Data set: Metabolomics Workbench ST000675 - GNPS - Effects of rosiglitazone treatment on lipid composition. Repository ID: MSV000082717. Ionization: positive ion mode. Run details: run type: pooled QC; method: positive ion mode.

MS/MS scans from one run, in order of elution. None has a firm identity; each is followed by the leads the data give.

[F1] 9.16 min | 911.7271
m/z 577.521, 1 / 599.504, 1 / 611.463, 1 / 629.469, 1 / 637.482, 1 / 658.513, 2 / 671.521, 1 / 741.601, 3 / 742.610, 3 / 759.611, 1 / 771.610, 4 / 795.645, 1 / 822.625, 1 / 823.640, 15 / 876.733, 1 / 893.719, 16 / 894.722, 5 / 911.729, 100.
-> Ion formula probably C55H100NaO8+.
Peaks: 911.729 C55H100NaO8+ precursor; 893.719 C55H98NaO7+ (loss of H2O); 823.640 C50H88NaO7+ (loss of C5H12O); 637.482 C39H66NaO5+; 577.521 C37H69O4+

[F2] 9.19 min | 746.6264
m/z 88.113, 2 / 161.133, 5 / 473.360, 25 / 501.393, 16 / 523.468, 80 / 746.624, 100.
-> Ion C46H84NO6+, likely [M+NH4]+ of C46H80O6; structure open.

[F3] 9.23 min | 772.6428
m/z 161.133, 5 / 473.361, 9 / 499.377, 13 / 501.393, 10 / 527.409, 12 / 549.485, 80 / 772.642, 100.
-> Ion formula probably C48H86NO6+.
Peaks: 772.642 C48H86NO6+ precursor; 549.485 C35H65O4+; 527.409 C34H55O4+; 501.393 C32H53O4+; 499.377 C32H51O4+; 473.361 C30H49O4+; 161.133 C12H17+

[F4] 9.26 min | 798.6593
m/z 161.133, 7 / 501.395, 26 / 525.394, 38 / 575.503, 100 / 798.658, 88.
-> Ion formula probably C50H88NO6+.
Peaks: 798.658 C50H88NO6+ precursor; 575.503 C37H67O4+; 525.394 C34H53O4+; 501.395 C32H53O4+; 161.133 C12H17+

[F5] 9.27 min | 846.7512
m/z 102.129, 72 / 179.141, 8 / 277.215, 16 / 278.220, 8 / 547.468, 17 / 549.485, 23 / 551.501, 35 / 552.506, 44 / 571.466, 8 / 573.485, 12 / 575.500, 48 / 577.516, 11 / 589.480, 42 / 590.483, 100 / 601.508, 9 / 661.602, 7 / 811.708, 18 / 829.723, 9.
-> The ion is C53H100NO6+.

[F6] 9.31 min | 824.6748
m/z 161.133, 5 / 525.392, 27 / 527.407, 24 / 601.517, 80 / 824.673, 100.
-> Ion formula probably C52H90NO6+.
Peaks: 824.673 C52H90NO6+ precursor; 601.517 C39H69O4+; 527.407 C34H55O4+; 525.392 C34H53O4+; 161.133 C12H17+

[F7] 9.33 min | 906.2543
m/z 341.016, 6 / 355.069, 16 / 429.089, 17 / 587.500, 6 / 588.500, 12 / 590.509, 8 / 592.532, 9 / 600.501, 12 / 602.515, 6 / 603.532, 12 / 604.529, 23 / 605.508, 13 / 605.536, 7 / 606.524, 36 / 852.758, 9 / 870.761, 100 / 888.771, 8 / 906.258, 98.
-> Reads as siloxane background ion. This scan alone may not settle the call.

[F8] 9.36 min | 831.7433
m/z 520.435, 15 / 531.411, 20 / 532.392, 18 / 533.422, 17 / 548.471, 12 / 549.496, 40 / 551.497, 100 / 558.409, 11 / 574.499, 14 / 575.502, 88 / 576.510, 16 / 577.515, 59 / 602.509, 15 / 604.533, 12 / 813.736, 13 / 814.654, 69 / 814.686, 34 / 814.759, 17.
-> Ion formula probably C53H99O6+. This ion alone may not settle the call.

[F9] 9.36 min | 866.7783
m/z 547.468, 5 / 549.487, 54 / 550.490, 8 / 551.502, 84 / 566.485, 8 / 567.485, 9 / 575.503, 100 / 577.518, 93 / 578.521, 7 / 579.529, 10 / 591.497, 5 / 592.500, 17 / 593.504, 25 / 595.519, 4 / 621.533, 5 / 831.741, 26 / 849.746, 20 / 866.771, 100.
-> Neutral losses: H2O + NH3 to 831.741. Formula: undetermined. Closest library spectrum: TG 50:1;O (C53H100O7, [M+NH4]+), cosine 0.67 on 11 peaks; too weak to name it.

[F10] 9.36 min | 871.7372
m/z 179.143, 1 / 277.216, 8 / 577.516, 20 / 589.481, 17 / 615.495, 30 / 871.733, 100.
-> Ion formula probably C53H100NaO7+.
Peaks: 871.733 C53H100NaO7+ precursor; 615.495 C37H68NaO5+; 277.216 C18H29O2+; 179.143 C12H19O+

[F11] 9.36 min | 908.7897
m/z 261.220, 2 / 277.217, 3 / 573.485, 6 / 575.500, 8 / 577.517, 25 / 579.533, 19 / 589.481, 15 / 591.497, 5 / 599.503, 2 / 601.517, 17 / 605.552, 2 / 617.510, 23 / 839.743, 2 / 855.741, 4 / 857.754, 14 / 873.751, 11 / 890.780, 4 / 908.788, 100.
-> Ion C55H106NO8+, likely [M+NH4]+ of C55H102O8; structure open.
Peaks: 908.788 C55H106NO8+ precursor; 890.780 C55H104NO7+ (loss of H2O); 873.751 C55H101O7+ (loss of H2O + NH3); 855.741 C55H99O6+ (loss of 2 H2O + NH3); 605.552 C39H73O4+; 591.497 C37H67O5+; 579.533 C37H71O4+; 577.517 C37H69O4+; 575.500 C37H67O4+; 277.217 C18H29O2+

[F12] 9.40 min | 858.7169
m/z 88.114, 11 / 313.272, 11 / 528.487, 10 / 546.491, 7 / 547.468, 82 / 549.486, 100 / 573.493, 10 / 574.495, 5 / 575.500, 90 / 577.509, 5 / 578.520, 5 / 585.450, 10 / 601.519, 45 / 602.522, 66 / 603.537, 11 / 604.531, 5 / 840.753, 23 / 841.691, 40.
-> Ion formula probably C53H96NO7+. Class: Glycerolipids.
Peaks: 841.691 C53H93O7+ (loss of NH3); 604.531 C38H70NO4+; 603.537 C39H71O4+; 601.519 C39H69O4+; 585.450 C37H61O5+; 575.500 C37H67O4+; 549.486 C35H65O4+; 546.491 C35H64NO3+; 313.272 C19H37O3+

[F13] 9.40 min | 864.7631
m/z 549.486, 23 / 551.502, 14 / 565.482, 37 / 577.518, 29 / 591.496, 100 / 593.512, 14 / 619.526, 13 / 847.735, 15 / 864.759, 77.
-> Ion formula probably C53H102NO7+.
Peaks: 864.759 C53H102NO7+ precursor; 847.735 C53H99O7+ (loss of NH3); 619.526 C39H71O5+; 593.512 C37H69O5+; 591.496 C37H67O5+; 577.518 C37H69O4+; 565.482 C35H65O5+; 551.502 C35H67O4+; 549.486 C35H65O4+

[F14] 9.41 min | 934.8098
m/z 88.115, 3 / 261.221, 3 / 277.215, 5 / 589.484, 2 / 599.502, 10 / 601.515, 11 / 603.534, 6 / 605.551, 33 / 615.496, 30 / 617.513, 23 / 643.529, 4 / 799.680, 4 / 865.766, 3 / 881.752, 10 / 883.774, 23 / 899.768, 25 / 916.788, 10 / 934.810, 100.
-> Ion formula probably C57H108NO8+.

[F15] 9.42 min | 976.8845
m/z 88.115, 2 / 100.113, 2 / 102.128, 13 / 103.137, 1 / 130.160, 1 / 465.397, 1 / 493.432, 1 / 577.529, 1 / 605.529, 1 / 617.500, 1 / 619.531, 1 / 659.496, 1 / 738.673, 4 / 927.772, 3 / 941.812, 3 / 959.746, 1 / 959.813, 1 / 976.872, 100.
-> Fragments with one fitting formula: 130.160 C8H20N+, 102.128 C6H16N+. Formula: undetermined. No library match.

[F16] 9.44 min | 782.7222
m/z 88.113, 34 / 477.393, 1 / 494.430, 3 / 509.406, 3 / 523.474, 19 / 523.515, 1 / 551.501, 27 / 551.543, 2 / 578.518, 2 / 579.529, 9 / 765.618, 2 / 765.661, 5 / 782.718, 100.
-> The ion is C48H96NO6+. This scan alone may not settle the call.

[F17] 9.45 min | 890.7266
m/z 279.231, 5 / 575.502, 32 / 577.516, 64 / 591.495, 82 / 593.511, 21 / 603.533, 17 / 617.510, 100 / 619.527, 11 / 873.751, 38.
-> The ion is C57H96NO6+. Class: Glycerolipids.
Peaks: 619.527 C39H71O5+; 603.533 C39H71O4+; 593.511 C37H69O5+; 591.495 C37H67O5+; 577.516 C37H69O4+; 575.502 C37H67O4+; 279.231 C18H31O2+

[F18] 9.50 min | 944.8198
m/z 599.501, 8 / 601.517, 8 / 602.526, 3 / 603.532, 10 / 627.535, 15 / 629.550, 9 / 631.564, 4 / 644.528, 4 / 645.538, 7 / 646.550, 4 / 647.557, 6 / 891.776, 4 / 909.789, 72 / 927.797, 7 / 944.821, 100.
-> Ion formula probably C59H110NO7+.
Peaks: 944.821 C59H110NO7+ precursor; 927.797 C59H107O7+ (loss of NH3); 909.789 C59H105O6+ (loss of H2O + NH3); 891.776 C59H103O5+ (loss of 2 H2O + NH3); 647.557 C41H75O5+; 644.528 C40H70NO5+; 631.564 C41H75O4+; 629.550 C41H73O4+; 627.535 C41H71O4+; 603.532 C39H71O4+; 601.517 C39H69O4+; 599.501 C39H67O4+

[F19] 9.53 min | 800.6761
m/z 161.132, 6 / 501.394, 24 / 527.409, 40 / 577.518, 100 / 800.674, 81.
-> Ion formula probably C50H90NO6+.
Peaks: 800.674 C50H90NO6+ precursor; 577.518 C37H69O4+; 527.409 C34H55O4+; 501.394 C32H53O4+; 161.132 C12H17+

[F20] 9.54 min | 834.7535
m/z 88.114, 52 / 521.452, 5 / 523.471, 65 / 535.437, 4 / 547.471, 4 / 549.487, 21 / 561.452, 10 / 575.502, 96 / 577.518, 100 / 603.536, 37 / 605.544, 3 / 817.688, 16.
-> Ion formula probably C52H100NO6+.
Peaks: 603.536 C39H71O4+; 577.518 C37H69O4+; 575.502 C37H67O4+; 549.487 C35H65O4+; 547.471 C35H63O4+; 523.471 C33H63O4+

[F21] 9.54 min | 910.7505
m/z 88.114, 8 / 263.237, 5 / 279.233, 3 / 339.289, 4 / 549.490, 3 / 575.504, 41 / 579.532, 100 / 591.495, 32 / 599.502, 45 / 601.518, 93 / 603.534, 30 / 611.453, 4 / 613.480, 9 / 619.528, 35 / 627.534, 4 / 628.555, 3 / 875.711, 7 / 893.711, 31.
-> Ion formula probably C57H100NO7+.
Peaks: 875.711 C57H95O6+ (loss of H2O + NH3); 627.534 C41H71O4+; 619.528 C39H71O5+; 613.480 C39H65O5+; 603.534 C39H71O4+; 601.518 C39H69O4+; 599.502 C39H67O4+; 591.495 C37H67O5+; 579.532 C37H71O4+; 575.504 C37H67O4+; 339.289 C21H39O3+; 263.237 C18H31O+

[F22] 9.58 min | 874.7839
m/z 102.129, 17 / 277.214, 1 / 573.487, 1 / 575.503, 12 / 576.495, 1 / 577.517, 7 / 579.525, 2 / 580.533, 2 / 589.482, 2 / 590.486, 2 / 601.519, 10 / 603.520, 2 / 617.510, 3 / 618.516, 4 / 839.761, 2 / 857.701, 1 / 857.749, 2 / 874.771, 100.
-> The ion is C55H104NO6+.
Peaks: 601.519 C39H69O4+; 589.482 C37H65O5+; 580.533 C36H70NO4+; 577.517 C37H69O4+; 576.495 C36H66NO4+; 575.503 C37H67O4+; 573.487 C37H65O4+; 277.214 C18H29O2+

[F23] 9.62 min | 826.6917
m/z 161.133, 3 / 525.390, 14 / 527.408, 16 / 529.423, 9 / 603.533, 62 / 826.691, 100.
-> Ion formula probably C52H92NO6+.
Peaks: 826.691 C52H92NO6+ precursor; 603.533 C39H71O4+; 529.423 C34H57O4+; 527.408 C34H55O4+; 161.133 C12H17+

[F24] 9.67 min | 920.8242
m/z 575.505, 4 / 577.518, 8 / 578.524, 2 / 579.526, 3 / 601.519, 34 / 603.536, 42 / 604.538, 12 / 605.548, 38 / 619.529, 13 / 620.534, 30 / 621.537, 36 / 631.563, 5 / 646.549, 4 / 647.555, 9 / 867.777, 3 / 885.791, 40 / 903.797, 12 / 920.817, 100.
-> Neutral losses: H2O + NH3 to 885.791. Formula: undetermined. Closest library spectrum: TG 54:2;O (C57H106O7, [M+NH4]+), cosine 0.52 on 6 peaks; too weak to name it. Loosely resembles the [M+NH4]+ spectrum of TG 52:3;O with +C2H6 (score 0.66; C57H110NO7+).

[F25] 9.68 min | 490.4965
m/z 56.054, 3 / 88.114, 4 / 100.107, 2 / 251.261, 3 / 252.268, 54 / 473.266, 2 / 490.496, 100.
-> Ion formula probably C33H64NO+.
Peaks: 490.496 C33H64NO+ precursor; 252.268 C17H34N+
